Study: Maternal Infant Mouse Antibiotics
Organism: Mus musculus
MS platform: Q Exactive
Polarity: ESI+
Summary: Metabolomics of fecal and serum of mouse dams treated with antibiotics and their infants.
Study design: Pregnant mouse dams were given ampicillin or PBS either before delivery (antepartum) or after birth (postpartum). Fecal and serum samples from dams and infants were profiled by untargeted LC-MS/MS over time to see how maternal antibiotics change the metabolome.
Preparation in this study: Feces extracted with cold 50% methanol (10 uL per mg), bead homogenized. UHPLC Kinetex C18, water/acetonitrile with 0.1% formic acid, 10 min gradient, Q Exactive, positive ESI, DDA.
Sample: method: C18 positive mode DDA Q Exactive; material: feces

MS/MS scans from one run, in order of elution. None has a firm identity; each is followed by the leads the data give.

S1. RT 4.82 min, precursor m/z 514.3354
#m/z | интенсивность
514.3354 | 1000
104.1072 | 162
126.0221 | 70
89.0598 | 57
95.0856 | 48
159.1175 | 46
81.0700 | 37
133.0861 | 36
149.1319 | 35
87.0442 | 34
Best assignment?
Small ions: 104.1072 C5H14NO+, 95.0856 C7H11+, 89.0598 C4H9O2+. Possible markers: 104.1072 (choline), 89.0598 (polyethylene glycol unit).

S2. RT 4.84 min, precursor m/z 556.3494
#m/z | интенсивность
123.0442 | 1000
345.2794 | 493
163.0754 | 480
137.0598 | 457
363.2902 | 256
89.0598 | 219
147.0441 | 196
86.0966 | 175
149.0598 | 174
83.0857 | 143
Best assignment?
Small ions: 137.0598 C8H9O2+, 123.0442 C7H7O2+, 89.0598 C4H9O2+. Possible markers: 89.0598 (polyethylene glycol unit).

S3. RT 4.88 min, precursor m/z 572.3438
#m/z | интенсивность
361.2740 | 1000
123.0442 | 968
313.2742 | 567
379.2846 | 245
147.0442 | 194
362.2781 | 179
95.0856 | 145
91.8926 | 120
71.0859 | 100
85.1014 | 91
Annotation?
Likely formula C29H46O10 ([M+NH4]+, ion C29H50NO10+). Estimated probability 0.87.

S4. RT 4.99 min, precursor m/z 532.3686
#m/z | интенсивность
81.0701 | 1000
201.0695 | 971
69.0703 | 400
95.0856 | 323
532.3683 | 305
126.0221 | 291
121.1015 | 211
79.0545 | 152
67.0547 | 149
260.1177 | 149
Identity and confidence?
Small ions: 95.0856 C7H11+, 81.0701 C6H9+, 69.0703 C5H9+.

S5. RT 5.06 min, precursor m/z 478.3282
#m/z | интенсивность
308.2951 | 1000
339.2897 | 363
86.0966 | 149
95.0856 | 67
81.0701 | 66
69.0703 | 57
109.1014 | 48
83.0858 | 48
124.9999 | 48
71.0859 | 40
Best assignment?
Tentative composition C24H49NO6P+. Estimated probability 0.70.

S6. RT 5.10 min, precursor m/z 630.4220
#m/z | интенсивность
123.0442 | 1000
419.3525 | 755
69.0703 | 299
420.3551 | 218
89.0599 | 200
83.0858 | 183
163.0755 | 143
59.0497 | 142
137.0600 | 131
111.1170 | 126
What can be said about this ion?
Tentative composition C33H60NO10+. Another ion of the same compound would help confirm this. Estimated probability 0.87.

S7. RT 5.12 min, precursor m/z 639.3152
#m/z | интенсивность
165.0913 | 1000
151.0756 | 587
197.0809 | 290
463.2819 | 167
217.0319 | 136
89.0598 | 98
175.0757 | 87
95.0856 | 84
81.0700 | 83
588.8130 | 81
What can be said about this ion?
Losses from the precursor: C6H8O6 to 463.2819. Small ions: 165.0913 C10H13O2+, 151.0756 C9H11O2+, 89.0598 C4H9O2+. Formula candidates: C34H48NaO10+ (score 0.14, explains 78%).

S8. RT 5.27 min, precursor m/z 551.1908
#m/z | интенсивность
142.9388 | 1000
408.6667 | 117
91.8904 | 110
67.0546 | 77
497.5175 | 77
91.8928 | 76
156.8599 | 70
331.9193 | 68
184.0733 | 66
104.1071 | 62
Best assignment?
Small ions: 104.1071 C5H14NO+, 67.0546 C5H7+.

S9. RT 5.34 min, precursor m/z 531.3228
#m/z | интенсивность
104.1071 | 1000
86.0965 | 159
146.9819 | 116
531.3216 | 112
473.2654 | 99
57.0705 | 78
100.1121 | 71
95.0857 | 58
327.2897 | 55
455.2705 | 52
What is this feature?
Small ions: 104.1071 C5H14NO+, 100.1121 C6H14N+, 86.0965 C5H12N+. Possible markers: 104.1071 (choline), 86.0965 (leucine or isoleucine immonium).

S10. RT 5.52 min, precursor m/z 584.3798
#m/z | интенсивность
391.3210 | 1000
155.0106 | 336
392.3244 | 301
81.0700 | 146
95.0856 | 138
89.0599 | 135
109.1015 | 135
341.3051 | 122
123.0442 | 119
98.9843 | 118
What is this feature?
Small ions: 95.0856 C7H11+, 89.0599 C4H9O2+, 81.0700 C6H9+.

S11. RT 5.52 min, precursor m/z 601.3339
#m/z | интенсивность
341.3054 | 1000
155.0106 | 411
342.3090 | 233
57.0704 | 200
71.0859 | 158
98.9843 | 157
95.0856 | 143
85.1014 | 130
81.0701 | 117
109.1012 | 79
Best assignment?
Probably LPI 18:0, C27H53O12P, as [M+H]+. Estimated probability 0.73.

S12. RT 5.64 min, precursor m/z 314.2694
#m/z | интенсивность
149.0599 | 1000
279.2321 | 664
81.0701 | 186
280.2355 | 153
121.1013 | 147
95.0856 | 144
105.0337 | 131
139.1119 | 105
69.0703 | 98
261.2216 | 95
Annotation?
Losses from the precursor: H2O + NH3 to 279.2321. Likely formula C18H32O3 ([M+NH4]+, ion C18H36NO3+). Estimated probability 0.94.

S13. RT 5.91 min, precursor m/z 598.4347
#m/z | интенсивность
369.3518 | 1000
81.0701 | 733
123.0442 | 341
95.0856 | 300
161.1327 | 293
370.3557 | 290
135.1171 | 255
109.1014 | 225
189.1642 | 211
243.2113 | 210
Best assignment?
Small ions: 123.0442 C7H7O2+, 95.0856 C7H11+, 81.0701 C6H9+.

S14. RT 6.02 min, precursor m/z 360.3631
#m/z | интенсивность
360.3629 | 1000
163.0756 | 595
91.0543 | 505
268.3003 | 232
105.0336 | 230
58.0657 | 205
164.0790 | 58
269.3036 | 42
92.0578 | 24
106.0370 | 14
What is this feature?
[M]+ of C25H46N: Cetalkonium, CCCCCCCCCCCCCCCC[N+](C)(C)Cc1ccccc1, or an isomer much like it. Class: Benzene and substituted derivatives. Estimated probability 0.99.
Structure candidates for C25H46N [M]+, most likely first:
  99% Cetalkonium, CCCCCCCCCCCCCCCC[N+](C)(C)Cc1ccccc1
  1% other

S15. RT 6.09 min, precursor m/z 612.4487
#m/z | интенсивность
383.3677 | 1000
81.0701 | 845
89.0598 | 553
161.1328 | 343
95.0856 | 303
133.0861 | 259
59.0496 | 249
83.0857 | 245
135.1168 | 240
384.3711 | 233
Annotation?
Small ions: 161.1328 C12H17+, 89.0598 C4H9O2+, 81.0701 C6H9+. Possible markers: 89.0598 (polyethylene glycol unit). Formula candidates: C34H62NO8+ (score 0.46, explains 95%).

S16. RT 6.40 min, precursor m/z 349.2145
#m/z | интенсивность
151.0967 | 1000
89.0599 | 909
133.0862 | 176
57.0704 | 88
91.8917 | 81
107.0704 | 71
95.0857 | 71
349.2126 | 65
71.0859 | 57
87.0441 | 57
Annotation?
Tentative composition C19H34KO3+. Another ion of the same compound would help confirm this. Estimated probability 0.66.

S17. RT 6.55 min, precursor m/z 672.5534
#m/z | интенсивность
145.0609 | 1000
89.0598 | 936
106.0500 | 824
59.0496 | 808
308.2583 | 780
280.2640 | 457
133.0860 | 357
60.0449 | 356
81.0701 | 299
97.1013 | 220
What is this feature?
Tentatively CC(C)CCCCCCCCCCCC(=O)OC(CCCCCCCCCCCC(C)C)CC(=O)NCC(=O)NC(CO)C(=O)O or a related isomer (C37H70N2O7, [M+NH4]+). Class: Carboxylic acids and derivatives. Estimated probability 0.52.
Structure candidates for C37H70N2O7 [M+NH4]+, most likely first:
  15% CC(C)CCCCCCCCCCCC(=O)OC(CCCCCCCCCCCC(C)C)CC(=O)NCC(=O)NC(CO)C(=O)O
  85% other

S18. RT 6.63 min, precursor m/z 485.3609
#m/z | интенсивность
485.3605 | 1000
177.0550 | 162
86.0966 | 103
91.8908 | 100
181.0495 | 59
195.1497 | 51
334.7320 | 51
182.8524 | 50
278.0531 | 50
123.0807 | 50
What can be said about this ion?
Small ions: 123.0807 C8H11O+, 86.0966 C5H12N+. Possible markers: 86.0966 (leucine or isoleucine immonium).

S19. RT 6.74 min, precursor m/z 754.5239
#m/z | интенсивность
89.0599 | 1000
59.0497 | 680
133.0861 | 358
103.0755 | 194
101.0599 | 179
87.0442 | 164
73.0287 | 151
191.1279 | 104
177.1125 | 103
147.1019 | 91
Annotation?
Small ions: 133.0861 C6H13O3+, 89.0599 C4H9O2+, 59.0497 C3H7O+. Possible markers: 133.0861 (polyethylene glycol unit), 89.0599 (polyethylene glycol unit). Formula candidates: C38H77NO11P+ (score 0.56, explains 100%).

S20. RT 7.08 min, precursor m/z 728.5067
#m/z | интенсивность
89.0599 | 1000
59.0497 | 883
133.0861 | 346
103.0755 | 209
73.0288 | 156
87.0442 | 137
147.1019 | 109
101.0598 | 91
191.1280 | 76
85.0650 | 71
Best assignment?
Small ions: 133.0861 C6H13O3+, 89.0599 C4H9O2+, 59.0497 C3H7O+. Possible markers: 133.0861 (polyethylene glycol unit), 89.0599 (polyethylene glycol unit).

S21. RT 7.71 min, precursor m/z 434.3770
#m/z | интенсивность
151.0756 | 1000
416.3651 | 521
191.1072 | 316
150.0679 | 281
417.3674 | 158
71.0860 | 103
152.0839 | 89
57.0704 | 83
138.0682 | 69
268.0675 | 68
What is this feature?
Small ions: 151.0756 C9H11O2+, 71.0860 C5H11+.

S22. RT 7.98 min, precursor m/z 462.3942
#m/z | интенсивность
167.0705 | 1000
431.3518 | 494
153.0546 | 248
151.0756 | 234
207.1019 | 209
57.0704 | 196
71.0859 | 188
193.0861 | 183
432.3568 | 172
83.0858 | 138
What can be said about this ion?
Losses from the precursor: CH5N to 431.3518. Tentative composition C29H52NO3+. A better scan would help confirm this. Estimated probability 0.73.

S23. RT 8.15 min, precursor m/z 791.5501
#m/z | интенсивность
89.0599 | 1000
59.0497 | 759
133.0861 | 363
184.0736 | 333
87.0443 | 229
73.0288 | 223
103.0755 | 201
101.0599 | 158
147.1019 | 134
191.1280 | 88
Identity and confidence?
Small ions: 133.0861 C6H13O3+, 89.0599 C4H9O2+, 59.0497 C3H7O+. Possible markers: 133.0861 (polyethylene glycol unit), 89.0599 (polyethylene glycol unit).

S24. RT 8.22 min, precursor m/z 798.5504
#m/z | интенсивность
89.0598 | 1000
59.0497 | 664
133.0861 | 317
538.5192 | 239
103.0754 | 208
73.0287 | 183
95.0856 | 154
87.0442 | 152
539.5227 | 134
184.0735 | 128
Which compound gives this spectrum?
Small ions: 133.0861 C6H13O3+, 89.0598 C4H9O2+, 59.0497 C3H7O+. Possible markers: 133.0861 (polyethylene glycol unit), 89.0598 (polyethylene glycol unit).

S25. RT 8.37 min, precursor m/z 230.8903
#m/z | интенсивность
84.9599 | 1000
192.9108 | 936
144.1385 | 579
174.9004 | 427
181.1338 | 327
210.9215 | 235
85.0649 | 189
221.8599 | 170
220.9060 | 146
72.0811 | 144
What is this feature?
Likely inorganic or metal-containing ion. A better scan would help confirm this. Estimated probability 0.78.

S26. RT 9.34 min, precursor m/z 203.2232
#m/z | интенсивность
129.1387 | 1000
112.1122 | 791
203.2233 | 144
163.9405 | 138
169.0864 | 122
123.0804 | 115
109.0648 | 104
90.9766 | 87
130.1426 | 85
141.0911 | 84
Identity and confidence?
Likely Spermine, NCCCNCCCCNCCCN or a close isomer (C10H26N4, [M+H]+).
